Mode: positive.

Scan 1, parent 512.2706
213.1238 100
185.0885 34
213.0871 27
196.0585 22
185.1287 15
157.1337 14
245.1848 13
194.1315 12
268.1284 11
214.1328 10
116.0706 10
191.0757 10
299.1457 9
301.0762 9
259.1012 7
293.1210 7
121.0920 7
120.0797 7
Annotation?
Low-mass fragments fit 116.0706 C5H10NO2+. tR 154 s.

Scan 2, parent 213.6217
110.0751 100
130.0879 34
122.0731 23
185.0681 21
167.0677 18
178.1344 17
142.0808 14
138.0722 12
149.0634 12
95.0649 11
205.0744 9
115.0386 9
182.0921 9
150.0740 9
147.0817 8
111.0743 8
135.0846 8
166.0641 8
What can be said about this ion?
No confident match or formula. tR 148 s.

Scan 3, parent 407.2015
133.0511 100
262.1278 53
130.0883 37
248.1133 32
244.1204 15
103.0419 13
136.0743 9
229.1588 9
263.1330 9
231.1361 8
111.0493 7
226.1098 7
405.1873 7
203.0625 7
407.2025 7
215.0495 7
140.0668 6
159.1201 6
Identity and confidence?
No annotation. tR 129 s.

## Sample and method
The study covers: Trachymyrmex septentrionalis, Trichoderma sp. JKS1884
Instrument: maXis
Study design: Fungus gardens of the fungus-growing ant Trachymyrmex septentrionalis were treated with Trichoderma sp. JKS1884 or PBS control or left untreated (dry), with or without ants. Fungus garden and ant extracts were sampled at day 0, 2 and 4 to follow metabolite changes during colonization.
Time: day 0
Treatment: PBS control
Extract: dichloromethane:methanol 2:1
Material: fungus garden
Data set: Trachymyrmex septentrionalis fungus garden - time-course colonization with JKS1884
